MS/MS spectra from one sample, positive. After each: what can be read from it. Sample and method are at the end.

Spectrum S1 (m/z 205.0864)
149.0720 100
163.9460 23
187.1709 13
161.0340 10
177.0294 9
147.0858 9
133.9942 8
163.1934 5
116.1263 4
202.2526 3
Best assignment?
Ion formula probably C12H13O3+. A better scan would help confirm this. Much of the strong signal is not assigned to this ion. Elutes at 30.3 min.

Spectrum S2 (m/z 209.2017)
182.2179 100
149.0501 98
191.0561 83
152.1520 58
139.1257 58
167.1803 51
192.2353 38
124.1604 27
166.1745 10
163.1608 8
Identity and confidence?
Composition C13H25N2+; not identified further. A better scan would help confirm this. Elutes at 30.5 min.

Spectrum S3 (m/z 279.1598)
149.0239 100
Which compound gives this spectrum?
Ion C16H23O4+, likely [M+H]+ of C16H22O4; structure open. Estimated probability 0.77. Elutes at 30.5 min.
Ranked candidates for C16H22O4 [M+H]+: 0.27 Dibutyl phthalate, CCCCOC(=O)c1ccccc1C(=O)OCCCC | 0.07 Diisobutyl phthalate, CC(C)COC(=O)c1ccccc1C(=O)OCC(C)C | 0.07 Octyl hydrogen phthalate, CCCCCCCCOC(=O)c1ccccc1C(=O)O | 0.59 other
Assigned peaks: 149.0239 C8H5O3+

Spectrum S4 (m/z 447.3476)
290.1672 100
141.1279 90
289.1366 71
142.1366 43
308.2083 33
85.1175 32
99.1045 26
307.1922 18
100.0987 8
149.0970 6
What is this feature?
Ion formula probably C28H47O4+. Much of the strong signal is not assigned to this ion. Elutes at 30.6 min.

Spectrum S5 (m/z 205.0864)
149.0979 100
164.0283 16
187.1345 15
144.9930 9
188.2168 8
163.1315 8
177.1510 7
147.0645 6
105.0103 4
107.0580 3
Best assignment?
Ion formula probably C12H13O3+. A better scan would help confirm this. Much of the strong signal is not assigned to this ion. Elutes at 30.7 min.

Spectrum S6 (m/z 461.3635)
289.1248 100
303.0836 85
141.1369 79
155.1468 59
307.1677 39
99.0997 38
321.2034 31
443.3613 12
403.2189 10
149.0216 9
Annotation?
Ion formula probably C29H49O4+. Another ion of the same compound would help confirm this. Much of the strong signal is not assigned to this ion. Elutes at 30.7 min.

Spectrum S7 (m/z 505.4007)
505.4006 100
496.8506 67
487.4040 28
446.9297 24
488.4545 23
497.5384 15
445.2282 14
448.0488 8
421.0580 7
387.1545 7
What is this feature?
Ion formula probably C30H53N2O4+. A better scan would help confirm this. Much of the strong signal is not assigned to this ion. Elutes at 30.9 min.

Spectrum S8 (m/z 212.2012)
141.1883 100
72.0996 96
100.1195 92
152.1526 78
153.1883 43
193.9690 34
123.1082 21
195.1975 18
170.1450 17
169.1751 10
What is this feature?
Ion formula probably C13H26NO+. Much of the strong signal is not assigned to this ion. Elutes at 30.9 min.

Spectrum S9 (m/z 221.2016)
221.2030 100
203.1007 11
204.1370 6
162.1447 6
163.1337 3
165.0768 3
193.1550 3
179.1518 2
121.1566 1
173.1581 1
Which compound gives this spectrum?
Unknown. Elutes at 31.1 min.

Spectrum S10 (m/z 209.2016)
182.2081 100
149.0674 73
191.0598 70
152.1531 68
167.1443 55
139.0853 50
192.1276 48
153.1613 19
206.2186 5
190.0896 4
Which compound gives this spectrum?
Ion formula probably C13H25N2+. A better scan would help confirm this. Elutes at 31.4 min.

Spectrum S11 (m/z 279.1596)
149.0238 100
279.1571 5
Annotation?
Ion C16H23O4+, likely [M+H]+ of C16H22O4; structure open. Class: Benzene and substituted derivatives. Estimated probability 0.79. Elutes at 31.5 min.
Ranked candidates for C16H22O4 [M+H]+: 0.28 Dibutyl phthalate, CCCCOC(=O)c1ccccc1C(=O)OCCCC | 0.08 Diisobutyl phthalate, CC(C)COC(=O)c1ccccc1C(=O)OCC(C)C | 0.07 Octyl hydrogen phthalate, CCCCCCCCOC(=O)c1ccccc1C(=O)O | 0.57 other
Assigned peaks: 149.0238 C8H5O3+ | 279.1571 C16H23O4+ precursor

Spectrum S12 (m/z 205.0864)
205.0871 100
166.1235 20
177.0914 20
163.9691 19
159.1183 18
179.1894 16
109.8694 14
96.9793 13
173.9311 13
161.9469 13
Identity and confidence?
Composition C12H13O3+; not identified further. A better scan would help confirm this. Elutes at 31.6 min.

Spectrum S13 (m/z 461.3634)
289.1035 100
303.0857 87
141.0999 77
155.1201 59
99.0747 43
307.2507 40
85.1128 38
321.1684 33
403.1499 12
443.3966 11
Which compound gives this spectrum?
Ion formula probably C29H49O4+. Another ion of the same compound would help confirm this. Much of the strong signal is not assigned to this ion. Elutes at 31.6 min.

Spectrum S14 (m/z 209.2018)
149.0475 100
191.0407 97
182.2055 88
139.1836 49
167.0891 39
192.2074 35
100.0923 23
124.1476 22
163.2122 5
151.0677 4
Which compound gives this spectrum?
Ion formula probably C13H25N2+. A better scan would help confirm this. Elutes at 31.8 min.

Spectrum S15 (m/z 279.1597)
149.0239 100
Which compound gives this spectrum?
Ion C16H23O4+, likely [M+H]+ of C16H22O4; structure open. Class: Benzene and substituted derivatives. Estimated probability 0.85. Elutes at 31.8 min.
Ranked candidates for C16H22O4 [M+H]+: 0.30 Diisobutyl phthalate, CC(C)COC(=O)c1ccccc1C(=O)OCC(C)C | 0.07 Dibutyl phthalate, CCCCOC(=O)c1ccccc1C(=O)OCCCC | 0.06 Octyl hydrogen phthalate, CCCCCCCCOC(=O)c1ccccc1C(=O)O | 0.57 other
Assigned peaks: 149.0239 C8H5O3+

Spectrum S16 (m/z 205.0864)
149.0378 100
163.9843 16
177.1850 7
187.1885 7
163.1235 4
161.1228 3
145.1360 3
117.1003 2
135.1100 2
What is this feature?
Composition C12H13O3+; not identified further. A better scan would help confirm this. Elutes at 32.0 min.

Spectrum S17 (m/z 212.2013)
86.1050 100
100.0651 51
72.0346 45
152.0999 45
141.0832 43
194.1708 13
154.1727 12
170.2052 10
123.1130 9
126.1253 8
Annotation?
Ion formula probably C13H26NO+. Much of the strong signal is not assigned to this ion. Elutes at 32.1 min.

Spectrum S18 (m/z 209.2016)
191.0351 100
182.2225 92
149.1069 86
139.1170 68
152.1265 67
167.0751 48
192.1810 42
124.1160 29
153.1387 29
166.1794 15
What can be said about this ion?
Ion formula probably C13H25N2+. A better scan would help confirm this. Elutes at 32.2 min.

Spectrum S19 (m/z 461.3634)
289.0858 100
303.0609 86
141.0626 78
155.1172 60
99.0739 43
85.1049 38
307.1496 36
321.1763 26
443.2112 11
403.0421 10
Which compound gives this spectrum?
Ion formula probably C29H49O4+. Another ion of the same compound would help confirm this. Much of the strong signal is not assigned to this ion. Elutes at 32.2 min.

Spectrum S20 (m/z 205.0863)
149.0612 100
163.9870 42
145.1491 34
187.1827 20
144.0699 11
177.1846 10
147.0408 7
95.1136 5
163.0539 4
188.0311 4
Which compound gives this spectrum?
Ion formula probably C12H13O3+. A better scan would help confirm this. Elutes at 32.5 min.

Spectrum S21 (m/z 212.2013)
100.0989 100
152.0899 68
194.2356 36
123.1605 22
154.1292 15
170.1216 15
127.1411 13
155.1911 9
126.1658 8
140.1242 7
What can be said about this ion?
Ion formula probably C13H26NO+. A better scan would help confirm this. Much of the strong signal is not assigned to this ion. Elutes at 32.6 min.

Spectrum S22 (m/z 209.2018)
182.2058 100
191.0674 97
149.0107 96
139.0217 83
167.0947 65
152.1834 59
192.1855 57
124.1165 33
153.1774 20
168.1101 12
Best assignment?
Likely siloxane background ion. A better scan would help confirm this. Estimated probability 0.84. Elutes at 32.7 min.

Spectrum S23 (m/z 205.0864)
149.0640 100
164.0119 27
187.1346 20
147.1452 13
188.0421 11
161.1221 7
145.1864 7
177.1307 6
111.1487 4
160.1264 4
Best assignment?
Ion formula probably C12H13O3+. A better scan would help confirm this. Much of the strong signal is not assigned to this ion. Elutes at 32.9 min.

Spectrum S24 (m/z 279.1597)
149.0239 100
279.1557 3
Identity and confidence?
Ion C16H23O4+, likely [M+H]+ of C16H22O4; structure open. Estimated probability 0.87. Elutes at 33.0 min.
Ranked candidates for C16H22O4 [M+H]+: 0.30 Diisobutyl phthalate, CC(C)COC(=O)c1ccccc1C(=O)OCC(C)C | 0.08 Dibutyl phthalate, CCCCOC(=O)c1ccccc1C(=O)OCCCC | 0.07 Octyl hydrogen phthalate, CCCCCCCCOC(=O)c1ccccc1C(=O)O | 0.55 other
Assigned peaks: 149.0239 C8H5O3+

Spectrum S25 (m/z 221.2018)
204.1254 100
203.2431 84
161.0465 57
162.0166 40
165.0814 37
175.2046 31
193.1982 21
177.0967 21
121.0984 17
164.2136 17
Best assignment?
Unassigned. Elutes at 33.0 min.

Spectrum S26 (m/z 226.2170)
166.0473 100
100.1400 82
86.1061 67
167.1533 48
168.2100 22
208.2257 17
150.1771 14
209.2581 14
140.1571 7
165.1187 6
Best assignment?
Ion formula probably C14H28NO+. A better scan would help confirm this. Much of the strong signal is not assigned to this ion. Elutes at 33.1 min.

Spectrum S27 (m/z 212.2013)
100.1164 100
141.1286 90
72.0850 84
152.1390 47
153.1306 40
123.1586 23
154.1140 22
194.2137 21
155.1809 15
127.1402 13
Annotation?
Ion formula probably C13H26NO+. Much of the strong signal is not assigned to this ion. Elutes at 33.2 min.

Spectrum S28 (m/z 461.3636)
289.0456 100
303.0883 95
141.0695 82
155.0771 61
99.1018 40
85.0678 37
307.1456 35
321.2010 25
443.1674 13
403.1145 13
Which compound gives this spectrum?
Ion formula probably C29H49O4+. Another ion of the same compound would help confirm this. Much of the strong signal is not assigned to this ion. Elutes at 33.3 min.

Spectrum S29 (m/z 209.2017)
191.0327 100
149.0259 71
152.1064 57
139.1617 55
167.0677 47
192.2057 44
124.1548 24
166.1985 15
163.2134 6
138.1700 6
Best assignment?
Likely siloxane background ion. A better scan would help confirm this. Estimated probability 0.93. Elutes at 33.4 min.

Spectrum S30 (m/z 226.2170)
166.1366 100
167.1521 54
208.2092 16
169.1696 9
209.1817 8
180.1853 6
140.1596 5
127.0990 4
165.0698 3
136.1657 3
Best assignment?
Ion formula probably C14H28NO+. Estimated probability 0.65. Elutes at 33.5 min.

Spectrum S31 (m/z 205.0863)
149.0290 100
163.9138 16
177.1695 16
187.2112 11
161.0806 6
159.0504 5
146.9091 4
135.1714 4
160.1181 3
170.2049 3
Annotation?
Composition C12H13O3+; not identified further. A better scan would help confirm this. Much of the strong signal is not assigned to this ion. Elutes at 33.5 min.

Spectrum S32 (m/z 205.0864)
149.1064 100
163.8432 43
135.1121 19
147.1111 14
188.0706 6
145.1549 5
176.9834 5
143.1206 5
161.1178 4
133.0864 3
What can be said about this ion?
Ion formula probably C12H13O3+. A better scan would help confirm this. Much of the strong signal is not assigned to this ion. Elutes at 33.9 min.

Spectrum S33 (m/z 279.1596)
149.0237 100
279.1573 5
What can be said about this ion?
Ion C16H23O4+, likely [M+H]+ of C16H22O4; structure open. A better scan would help confirm this. Estimated probability 0.73. Elutes at 33.9 min.
Ranked candidates for C16H22O4 [M+H]+: 0.27 Dibutyl phthalate, CCCCOC(=O)c1ccccc1C(=O)OCCCC | 0.05 Diisobutyl phthalate, CC(C)COC(=O)c1ccccc1C(=O)OCC(C)C | 0.05 Octyl hydrogen phthalate, CCCCCCCCOC(=O)c1ccccc1C(=O)O | 0.63 other
Assigned peaks: 149.0237 C8H5O3+ | 279.1573 C16H23O4+ precursor

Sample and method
Mass spectrometer: LTQ Velos ETD
Preparation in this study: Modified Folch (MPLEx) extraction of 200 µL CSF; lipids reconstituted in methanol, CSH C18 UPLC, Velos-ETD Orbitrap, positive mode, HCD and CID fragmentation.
This injection: method: lipidomics LC-MS/MS positive mode; run type: pooled QC
Title: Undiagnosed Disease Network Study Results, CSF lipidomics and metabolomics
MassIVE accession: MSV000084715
